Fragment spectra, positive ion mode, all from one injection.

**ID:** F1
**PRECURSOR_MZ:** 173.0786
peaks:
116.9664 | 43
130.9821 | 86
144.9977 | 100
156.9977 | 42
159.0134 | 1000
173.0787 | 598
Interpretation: Tentative composition C6H14NaO4+. Another ion of the same compound would help confirm this. Some main peaks are unassigned, so the spectrum may be mixed. Retention 22.2 min.

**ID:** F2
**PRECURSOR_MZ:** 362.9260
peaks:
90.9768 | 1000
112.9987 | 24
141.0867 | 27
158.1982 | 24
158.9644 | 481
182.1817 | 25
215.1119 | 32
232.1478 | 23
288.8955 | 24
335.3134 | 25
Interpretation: Reads as inorganic or metal-containing ion. (p = 0.65). Retention 22.2 min.

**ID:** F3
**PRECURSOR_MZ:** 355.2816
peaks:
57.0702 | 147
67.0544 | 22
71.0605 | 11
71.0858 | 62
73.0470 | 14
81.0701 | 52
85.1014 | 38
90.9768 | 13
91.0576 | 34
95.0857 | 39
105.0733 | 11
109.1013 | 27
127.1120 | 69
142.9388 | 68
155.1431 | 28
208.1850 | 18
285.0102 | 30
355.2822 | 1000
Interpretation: Fragments with one fitting formula: 127.1120 C8H15O+, 95.0857 C7H11+, 81.0701 C6H9+, 71.0858 C5H11+, 57.0702 C4H9+. Formula: undetermined. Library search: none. Retention 22.2 min.

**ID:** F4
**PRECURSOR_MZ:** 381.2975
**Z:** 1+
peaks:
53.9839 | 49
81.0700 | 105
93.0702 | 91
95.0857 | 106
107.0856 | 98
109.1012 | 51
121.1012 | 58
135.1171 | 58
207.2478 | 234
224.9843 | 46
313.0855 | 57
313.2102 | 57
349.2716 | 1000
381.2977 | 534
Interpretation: Mass differences fit CH4O to 349.2716. Fragments with one fitting formula: 135.1171 C10H15+, 107.0856 C8H11+, 95.0857 C7H11+, 93.0702 C7H9+, 81.0700 C6H9+. Ranked ion formulas (unconfirmed): C21H42NaO4+ (score 0.12, explains 68%). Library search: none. Retention 22.2 min.

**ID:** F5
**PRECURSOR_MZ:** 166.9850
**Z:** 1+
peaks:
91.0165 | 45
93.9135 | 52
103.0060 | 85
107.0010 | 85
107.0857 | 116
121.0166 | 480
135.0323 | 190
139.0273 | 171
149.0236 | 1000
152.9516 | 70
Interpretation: Reads as inorganic or metal-containing ion. A better scan would help confirm this. (p = 0.78). Retention 22.2 min.

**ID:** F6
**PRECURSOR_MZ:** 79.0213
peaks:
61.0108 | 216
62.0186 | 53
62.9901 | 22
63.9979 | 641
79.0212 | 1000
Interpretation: Mass differences fit H2O to 61.0108. Best structure, with high confidence: Dimethyl sulfoxide, C[S+](C)[O-] (C2H6OS, [M+H]+). (p = 0.90). Retention 22.3 min.
Possible structures for C2H6OS [M+H]+ (probability): Dimethyl sulfoxide, C[S+](C)[O-]: 0.90; other: 0.10

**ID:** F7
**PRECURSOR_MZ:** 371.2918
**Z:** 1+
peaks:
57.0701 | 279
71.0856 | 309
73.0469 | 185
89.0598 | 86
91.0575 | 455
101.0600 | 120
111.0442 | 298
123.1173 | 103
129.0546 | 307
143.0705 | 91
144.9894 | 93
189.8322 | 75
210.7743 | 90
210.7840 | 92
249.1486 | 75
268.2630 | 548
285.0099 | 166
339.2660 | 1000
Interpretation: Mass differences fit CH4O to 339.2660. Fragments with one fitting formula: 143.0705 C7H11O3+, 123.1173 C9H15+, 101.0600 C5H9O2+, 71.0856 C5H11+, 57.0701 C4H9+. Formula: undetermined. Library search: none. Retention 22.3 min.

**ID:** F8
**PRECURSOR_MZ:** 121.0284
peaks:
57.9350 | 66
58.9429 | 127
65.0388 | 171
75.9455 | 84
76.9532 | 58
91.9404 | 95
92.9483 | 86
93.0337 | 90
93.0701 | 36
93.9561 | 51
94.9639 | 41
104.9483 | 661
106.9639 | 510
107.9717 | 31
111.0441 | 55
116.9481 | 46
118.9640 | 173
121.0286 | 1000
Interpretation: Mass differences fit CO to 93.0337. Main product ions: 93.0337 C6H5O+, 65.0388 C5H5+. Tentative composition C7H5O2+. Retention 22.3 min.

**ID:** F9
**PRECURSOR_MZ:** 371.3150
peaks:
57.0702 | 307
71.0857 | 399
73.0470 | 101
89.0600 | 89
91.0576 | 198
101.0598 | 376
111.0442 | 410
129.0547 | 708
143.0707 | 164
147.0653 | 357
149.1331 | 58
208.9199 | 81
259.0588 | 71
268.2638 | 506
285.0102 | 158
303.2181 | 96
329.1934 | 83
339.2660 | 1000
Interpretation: Composition C22H43O4+; not identified further. (p = 0.96). Retention 22.3 min.

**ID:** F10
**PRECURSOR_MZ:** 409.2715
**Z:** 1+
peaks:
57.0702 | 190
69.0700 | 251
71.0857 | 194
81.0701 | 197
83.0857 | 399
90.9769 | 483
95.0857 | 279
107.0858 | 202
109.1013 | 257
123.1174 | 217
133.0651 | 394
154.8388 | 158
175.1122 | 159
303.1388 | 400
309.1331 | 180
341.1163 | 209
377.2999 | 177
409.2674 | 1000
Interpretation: Tentative composition C22H42KO4+. Another ion of the same compound would help confirm this. Retention 22.3 min.

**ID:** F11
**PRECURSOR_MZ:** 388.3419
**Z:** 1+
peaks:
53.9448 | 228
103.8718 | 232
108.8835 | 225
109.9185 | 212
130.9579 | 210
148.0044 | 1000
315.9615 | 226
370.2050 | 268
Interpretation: Composition C22H46NO4+; not identified further. A better scan would help confirm this. Retention 22.3 min.

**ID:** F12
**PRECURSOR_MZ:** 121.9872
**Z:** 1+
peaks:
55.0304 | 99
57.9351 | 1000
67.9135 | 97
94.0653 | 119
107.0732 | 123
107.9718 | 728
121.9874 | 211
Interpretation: Reads as inorganic or metal-containing ion. (p = 0.80). Retention 22.3 min.

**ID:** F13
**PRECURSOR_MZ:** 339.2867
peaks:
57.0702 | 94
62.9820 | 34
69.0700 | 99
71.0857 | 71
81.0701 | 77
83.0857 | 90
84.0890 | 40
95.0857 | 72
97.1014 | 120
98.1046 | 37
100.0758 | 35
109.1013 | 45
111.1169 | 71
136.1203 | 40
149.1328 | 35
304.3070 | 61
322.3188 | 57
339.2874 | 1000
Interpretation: Fragments with one fitting formula: 97.1014 C7H13+, 83.0857 C6H11+, 81.0701 C6H9+, 69.0700 C5H9+, 57.0702 C4H9+. Formula: undetermined. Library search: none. Retention 22.4 min.

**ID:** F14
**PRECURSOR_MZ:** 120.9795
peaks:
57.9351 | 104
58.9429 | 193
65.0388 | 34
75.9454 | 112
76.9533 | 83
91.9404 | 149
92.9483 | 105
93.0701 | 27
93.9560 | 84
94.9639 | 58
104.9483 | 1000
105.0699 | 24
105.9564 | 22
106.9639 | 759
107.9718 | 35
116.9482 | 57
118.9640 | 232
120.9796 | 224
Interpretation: Reads as inorganic or metal-containing ion. (p = 0.80). Retention 22.4 min.

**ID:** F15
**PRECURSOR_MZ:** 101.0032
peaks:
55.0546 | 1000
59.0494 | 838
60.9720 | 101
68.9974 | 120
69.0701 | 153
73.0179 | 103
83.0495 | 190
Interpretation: Composition C2H6NaOS+; not identified further. Another ion of the same compound would help confirm this. Retention 22.4 min.

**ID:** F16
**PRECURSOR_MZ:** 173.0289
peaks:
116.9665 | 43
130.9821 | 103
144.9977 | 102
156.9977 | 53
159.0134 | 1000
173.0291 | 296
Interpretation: Mass differences fit C2H4 to 144.9977, C3H6 to 130.9821. Formula: undetermined. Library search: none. Retention 22.4 min.

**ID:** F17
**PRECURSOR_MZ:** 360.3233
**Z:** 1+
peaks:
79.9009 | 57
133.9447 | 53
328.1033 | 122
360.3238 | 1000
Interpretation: Composition C22H43NNaO+; not identified further. Another ion of the same compound would help confirm this. Retention 22.4 min.

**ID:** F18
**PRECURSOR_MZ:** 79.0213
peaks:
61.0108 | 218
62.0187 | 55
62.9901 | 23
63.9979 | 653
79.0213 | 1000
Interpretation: Mass differences fit H2O to 61.0108. Best structure, with high confidence: Dimethyl sulfoxide, C[S+](C)[O-] (C2H6OS, [M+H]+). (p = 0.90). Retention 22.4 min.
Possible structures for C2H6OS [M+H]+ (probability): Dimethyl sulfoxide, C[S+](C)[O-]: 0.90; other: 0.10

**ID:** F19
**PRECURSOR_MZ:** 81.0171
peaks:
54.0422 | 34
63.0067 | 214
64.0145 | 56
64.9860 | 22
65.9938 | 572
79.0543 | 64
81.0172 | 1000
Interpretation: Mass differences fit H2O to 63.0067. Formula: undetermined. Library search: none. Retention 22.5 min.

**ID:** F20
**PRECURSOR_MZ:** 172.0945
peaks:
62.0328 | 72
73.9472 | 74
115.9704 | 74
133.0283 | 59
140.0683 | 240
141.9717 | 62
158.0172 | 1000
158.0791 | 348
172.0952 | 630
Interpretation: Reads as magnesium adduct ion (MgC7H16O3+). (p = 0.76). Retention 22.6 min.

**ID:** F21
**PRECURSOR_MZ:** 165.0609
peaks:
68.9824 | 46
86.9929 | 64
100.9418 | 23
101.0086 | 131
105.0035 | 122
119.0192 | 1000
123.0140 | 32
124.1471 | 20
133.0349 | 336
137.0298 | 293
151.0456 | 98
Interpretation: Reads as magnesium adduct ion (MgC4H13O5+). (p = 0.94). Retention 22.6 min.

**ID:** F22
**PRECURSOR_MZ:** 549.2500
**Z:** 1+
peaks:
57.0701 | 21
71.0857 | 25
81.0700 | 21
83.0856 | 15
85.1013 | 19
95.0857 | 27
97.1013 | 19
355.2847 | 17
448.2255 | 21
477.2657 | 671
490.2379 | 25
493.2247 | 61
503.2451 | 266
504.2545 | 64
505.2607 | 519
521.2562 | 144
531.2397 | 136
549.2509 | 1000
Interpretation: Mass differences fit H2O to 531.2397, CO to 521.2562, CO2 to 505.2607, CH2O2 to 503.2451. [M+H]+ of C33H32N4O4; a weak lead is C=Cc1c(C)c2cc3nc4c5c6nc(cc7[nH]c(cc1[nH]2)c(C)c7CC)C(C)=C6C(=O)OC5(O)C(=O)CCC4C3C or something close to it. Likely class: Tetrapyrroles and derivatives. (p = 0.51). Retention 22.6 min.
Possible structures for C33H32N4O4 [M+H]+ (probability): C=Cc1c(C)c2cc3nc4c5c6nc(cc7[nH]c(cc1[nH]2)c(C)c7CC)C(C)=C6C(=O)OC5(O)C(=O)CCC4C3C: 0.35; C=CC1=C(C)c2cc3[nH]c(c4c5[nH]c(cc6nc(cc1n2)C(C)=C6CC)c(C)c5C(=O)OC4=O)C(CCC=O)C3C (in silico): 0.04; other: 0.61

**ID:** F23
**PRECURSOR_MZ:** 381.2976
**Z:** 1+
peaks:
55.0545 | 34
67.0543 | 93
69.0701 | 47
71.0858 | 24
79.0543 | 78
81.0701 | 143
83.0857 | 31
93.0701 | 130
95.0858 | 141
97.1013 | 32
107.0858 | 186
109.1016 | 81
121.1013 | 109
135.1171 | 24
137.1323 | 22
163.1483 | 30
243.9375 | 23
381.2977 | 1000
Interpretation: Fragments with one fitting formula: 121.1013 C9H13+, 107.0858 C8H11+, 95.0858 C7H11+, 93.0701 C7H9+, 81.0701 C6H9+. Formula: undetermined. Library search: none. Retention 22.6 min.

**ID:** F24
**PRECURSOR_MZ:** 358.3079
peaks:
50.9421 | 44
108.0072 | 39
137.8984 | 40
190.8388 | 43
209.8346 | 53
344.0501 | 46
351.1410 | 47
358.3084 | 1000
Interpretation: Composition C22H41NNaO+; not identified further. Another ion of the same compound would help confirm this. Retention 22.6 min.

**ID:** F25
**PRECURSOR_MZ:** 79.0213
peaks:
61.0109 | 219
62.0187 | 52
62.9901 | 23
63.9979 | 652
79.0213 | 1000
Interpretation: Mass differences fit H2O to 61.0109. Best structure, with high confidence: Dimethyl sulfoxide, C[S+](C)[O-] (C2H6OS, [M+H]+). (p = 0.90). Retention 22.6 min.
Possible structures for C2H6OS [M+H]+ (probability): Dimethyl sulfoxide, C[S+](C)[O-]: 0.90; other: 0.10

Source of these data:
Acquired on: Q Exactive HF
Setting: river, Luxembourg monitoring
Extract: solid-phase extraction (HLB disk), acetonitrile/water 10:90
Material: river surface water
Method: LC-HRMS Q Exactive HF, positive mode
Project: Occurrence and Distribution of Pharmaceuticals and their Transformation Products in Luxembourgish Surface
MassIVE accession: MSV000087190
